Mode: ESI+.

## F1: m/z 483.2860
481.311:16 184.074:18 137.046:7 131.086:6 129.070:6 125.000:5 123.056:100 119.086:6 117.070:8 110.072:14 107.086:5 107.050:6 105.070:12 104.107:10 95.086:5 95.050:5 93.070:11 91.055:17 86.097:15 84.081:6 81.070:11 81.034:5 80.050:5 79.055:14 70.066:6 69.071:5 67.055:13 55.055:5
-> Low-mass fragments fit 131.086 C10H11+, 129.070 C10H9+, 119.086 C9H11+, 117.070 C9H9+, 105.070 C8H9+, 104.107 C5H14NO+, 95.086 C7H11+, 95.050 C6H7O+, 93.070 C7H9+, 91.055 C7H7+, 86.097 C5H12N+, 84.081 C5H10N+, 81.070 C6H9+, 81.034 C5H5O+, 79.055 C6H7+, 70.066 C4H8N+, 69.071 C5H9+, 67.055 C5H7+, 55.055 C4H7+. Commonly read as 91.055 (benzyl or tropylium), though other structures fit. tR 2.5 min.

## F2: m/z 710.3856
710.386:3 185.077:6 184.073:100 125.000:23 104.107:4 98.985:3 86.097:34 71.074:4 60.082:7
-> Low-mass fragments fit 86.097 C5H12N+, 60.082 C3H10N+. tR 2.9 min.

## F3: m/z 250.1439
250.144:100[C14H20NO3+ precursor] 231.139:21 182.050:40 145.101:17[C11H13+ (C3H7NO3 lost)] 143.086:15[C11H11+ (C3H9NO3 lost)] 140.071:17[C7H10NO2+ (C7H10O lost)] 137.046:66 133.065:15[C9H9O+ (C5H11NO2 lost)] 131.086:28[C10H11+ (C4H9NO3 lost)] 129.070:20[C10H9+ (C4H11NO3 lost)] 119.086:23[C9H11+ (C5H9NO3 lost)] 117.070:31[C9H9+ (C5H11NO3 lost)] 109.065:43[C7H9O+ (C7H11NO2 lost)] 107.086:18[C8H11+ (C6H9NO3 lost)] 107.050:21[C7H7O+ (C7H13NO2 lost)] 105.070:34[C8H9+ (C6H11NO3 lost)] 97.065:15[C6H9O+ (C8H11NO2 lost)] 95.086:21[C7H11+ (C7H9NO3 lost)] 95.050:18[C6H7O+ (C8H13NO2 lost)] 93.070:29[C7H9+ (C7H11NO3 lost)] 91.055:46[C7H7+ (C7H13NO3 lost)] 81.070:72[C6H9+ (C8H11NO3 lost)] 81.034:21[C5H5O+ (C9H15NO2 lost)] 79.055:51[C6H7+ (C8H13NO3 lost)] 69.071:38[C5H9+ (C9H11NO3 lost)] 67.055:31[C5H7+ (C9H13NO3 lost)] 55.055:16[C4H7+ (C10H13NO3 lost)] 55.019:15[C3H3O+ (C11H17NO2 lost)]
-> Best ion formula, uncertain: C14H20NO3+. tR 2.5 min.

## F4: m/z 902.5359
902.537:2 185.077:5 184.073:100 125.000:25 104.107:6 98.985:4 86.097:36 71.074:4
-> Low-mass fragments fit 104.107 C5H14NO+, 86.097 C5H12N+. tR 2.9 min.

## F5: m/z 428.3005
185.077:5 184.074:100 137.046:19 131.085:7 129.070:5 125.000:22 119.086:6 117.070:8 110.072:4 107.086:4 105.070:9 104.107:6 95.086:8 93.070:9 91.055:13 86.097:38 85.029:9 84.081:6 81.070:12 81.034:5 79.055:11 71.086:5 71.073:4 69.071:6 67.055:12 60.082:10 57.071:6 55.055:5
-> Low-mass fragments fit 131.085 C10H11+, 129.070 C10H9+, 119.086 C9H11+, 117.070 C9H9+, 105.070 C8H9+, 104.107 C5H14NO+, 95.086 C7H11+, 93.070 C7H9+, 91.055 C7H7+, 86.097 C5H12N+, 85.029 C4H5O2+, 84.081 C5H10N+, 81.070 C6H9+, 79.055 C6H7+, 71.086 C5H11+, 69.071 C5H9+, 67.055 C5H7+, 60.082 C3H10N+, 57.071 C4H9+, 55.055 C4H7+. tR 2.8 min.

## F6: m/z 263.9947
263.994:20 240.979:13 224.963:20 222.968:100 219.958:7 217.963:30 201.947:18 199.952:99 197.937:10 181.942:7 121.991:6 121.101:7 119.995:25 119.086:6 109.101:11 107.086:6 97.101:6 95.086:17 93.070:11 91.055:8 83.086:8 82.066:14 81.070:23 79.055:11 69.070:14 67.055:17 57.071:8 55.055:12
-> Low-mass fragments fit 57.071 C4H9+, 55.055 C4H7+. tR 5.7 min.

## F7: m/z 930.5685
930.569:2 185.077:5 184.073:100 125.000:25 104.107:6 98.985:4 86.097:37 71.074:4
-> Low-mass fragments fit 104.107 C5H14NO+, 86.097 C5H12N+. tR 3.0 min.

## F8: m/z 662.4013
662.403:3[C33H61NO10P+ precursor] 185.077:4 184.073:100[C5H15NO4P+] 125.000:22[C2H6O4P+] 104.107:5[C5H14NO+] 98.985:4 86.097:36[C5H12N+] 71.074:4 60.082:7[C3H10N+]
-> Best ion formula, uncertain: C33H61NO10P+. tR 2.9 min.

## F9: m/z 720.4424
185.077:5 184.073:100[C5H15NO4P+] 125.000:22[C2H6O4P+] 104.107:4 98.985:4 86.097:34[C5H12N+] 71.074:4 60.082:7[C3H10N+]
-> Likely the lipid PC 28:3;O3 (C36H66NO11P, [M+H]+). tR 3.0 min.

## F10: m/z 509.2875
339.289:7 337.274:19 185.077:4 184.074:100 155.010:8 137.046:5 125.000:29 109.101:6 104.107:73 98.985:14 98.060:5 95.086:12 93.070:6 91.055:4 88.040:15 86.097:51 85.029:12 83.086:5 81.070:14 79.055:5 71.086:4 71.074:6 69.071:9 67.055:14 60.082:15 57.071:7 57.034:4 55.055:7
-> Low-mass fragments fit 109.101 C8H13+, 104.107 C5H14NO+, 95.086 C7H11+, 93.070 C7H9+, 88.040 C3H6NO2+, 86.097 C5H12N+, 85.029 C4H5O2+, 83.086 C6H11+, 81.070 C6H9+, 69.071 C5H9+, 67.055 C5H7+, 60.082 C3H10N+, 57.071 C4H9+, 55.055 C4H7+. Commonly read as 104.107 (choline), though other structures fit. tR 3.3 min.

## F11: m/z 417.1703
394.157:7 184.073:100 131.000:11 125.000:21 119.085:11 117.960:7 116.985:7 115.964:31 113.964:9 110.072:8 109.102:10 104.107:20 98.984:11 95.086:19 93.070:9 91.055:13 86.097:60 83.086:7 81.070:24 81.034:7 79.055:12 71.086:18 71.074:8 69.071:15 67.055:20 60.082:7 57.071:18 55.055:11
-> Low-mass fragments fit 119.085 C9H11+, 109.102 C8H13+, 104.107 C5H14NO+, 95.086 C7H11+, 93.070 C7H9+, 91.055 C7H7+, 86.097 C5H12N+, 83.086 C6H11+, 81.070 C6H9+, 81.034 C5H5O+, 79.055 C6H7+, 71.086 C5H11+, 69.071 C5H9+, 67.055 C5H7+, 60.082 C3H10N+, 57.071 C4H9+, 55.055 C4H7+. Commonly read as 104.107 (choline), though other structures fit. tR 5.7 min.

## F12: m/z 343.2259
343.226:7[C22H31O3+ precursor] 341.305:100 325.215:4 240.232:7 184.073:4 131.086:7[C10H11+] 129.070:5[C10H9+] 121.101:4 119.086:6[C9H11+] 117.070:7[C9H9+] 109.102:8[C8H13+] 107.086:5[C8H11+] 105.070:9[C8H9+] 97.102:7[C7H13+] 95.086:20[C7H11+] 93.070:9[C7H9+] 91.055:12[C7H7+] 85.102:16[C6H13+] 85.029:8[C4H5O2+] 83.086:8[C6H11+] 81.070:18[C6H9+] 79.055:10[C6H7+] 71.086:28[C5H11+] 69.071:12[C5H9+] 67.055:18[C5H7+] 57.071:48[C4H9+] 57.034:13[C3H5O+] 55.055:9[C4H7+]
-> Composition C22H31O3+; not identified further. tR 3.0 min.

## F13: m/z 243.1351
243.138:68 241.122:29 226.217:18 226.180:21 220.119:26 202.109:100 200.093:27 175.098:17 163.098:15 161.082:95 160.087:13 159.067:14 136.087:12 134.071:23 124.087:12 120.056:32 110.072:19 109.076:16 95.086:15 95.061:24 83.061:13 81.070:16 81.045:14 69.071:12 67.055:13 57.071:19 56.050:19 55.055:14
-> Formula candidates: C12H15N6+ (86% of fragment height). Under C12H15N6+: main product ions: 202.109 C10H12N5+, 200.093 C10H10N5+, 175.098 C9H11N4+, 163.098 C8H11N4+, 161.082 C8H9N4+, 160.087 C9H10N3+, 159.067 C8H7N4+, 136.087 C7H10N3+, 134.071 C7H8N3+, 124.087 C6H10N3+, 120.056 C6H6N3+, 110.072 C5H8N3+, 109.076 C6H9N2+, 95.086 C7H11+, 95.061 C5H7N2+, 83.061 C4H7N2+, 81.070 C6H9+, 81.045 C4H5N2+, 69.071 C5H9+, 67.055 C5H7+, 57.071 C4H9+, 56.050 C3H6N+, 55.055 C4H7+. tR 5.5 min.

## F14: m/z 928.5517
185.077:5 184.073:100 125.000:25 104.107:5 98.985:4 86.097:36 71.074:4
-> Low-mass fragments fit 104.107 C5H14NO+, 86.097 C5H12N+. tR 3.2 min.

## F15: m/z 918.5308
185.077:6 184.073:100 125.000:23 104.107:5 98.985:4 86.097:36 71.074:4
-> Low-mass fragments fit 104.107 C5H14NO+, 86.097 C5H12N+. tR 2.9 min.

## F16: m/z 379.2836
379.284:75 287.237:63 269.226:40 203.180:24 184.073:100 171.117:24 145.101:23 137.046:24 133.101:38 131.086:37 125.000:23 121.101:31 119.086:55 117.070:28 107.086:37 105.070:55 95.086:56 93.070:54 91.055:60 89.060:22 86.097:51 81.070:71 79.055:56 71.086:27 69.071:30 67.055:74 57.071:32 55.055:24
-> Low-mass fragments fit 171.117 C13H15+, 145.101 C11H13+, 133.101 C10H13+, 131.086 C10H11+, 121.101 C9H13+, 119.086 C9H11+, 117.070 C9H9+, 107.086 C8H11+, 105.070 C8H9+, 95.086 C7H11+, 93.070 C7H9+, 91.055 C7H7+, 89.060 C4H9O2+, 86.097 C5H12N+, 81.070 C6H9+, 79.055 C6H7+, 71.086 C5H11+, 69.071 C5H9+, 67.055 C5H7+, 57.071 C4H9+, 55.055 C4H7+. Commonly read as 91.055 (benzyl or tropylium), 89.060 (polyethylene glycol unit), though other structures fit. tR 3.1 min.

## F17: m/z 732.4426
185.077:5 184.073:100[C5H15NO4P+] 125.000:23[C2H6O4P+] 104.107:4 98.985:3 86.097:32[C5H12N+] 71.074:3 60.081:6[C3H10N+]
-> Best ion formula, uncertain: C37H67NO11P+. tR 3.0 min.

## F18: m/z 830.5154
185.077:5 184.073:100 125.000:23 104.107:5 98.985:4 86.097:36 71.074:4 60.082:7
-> Low-mass fragments fit 86.097 C5H12N+, 60.082 C3H10N+. tR 3.0 min.

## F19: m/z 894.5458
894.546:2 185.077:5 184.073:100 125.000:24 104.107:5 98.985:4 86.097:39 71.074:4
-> Low-mass fragments fit 104.107 C5H14NO+, 86.097 C5H12N+. tR 3.0 min.

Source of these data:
Organism: Mus musculus
MS platform: Q Exactive
Preparation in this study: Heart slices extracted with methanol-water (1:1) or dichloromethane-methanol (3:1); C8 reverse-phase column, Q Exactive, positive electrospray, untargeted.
Extract: aqueous only, no organic extraction
Material: heart slices
Method: C8 column, positive mode, Q Exactive
Latitude and longitude as deposited: 35.19 N, 97.44 W
Study: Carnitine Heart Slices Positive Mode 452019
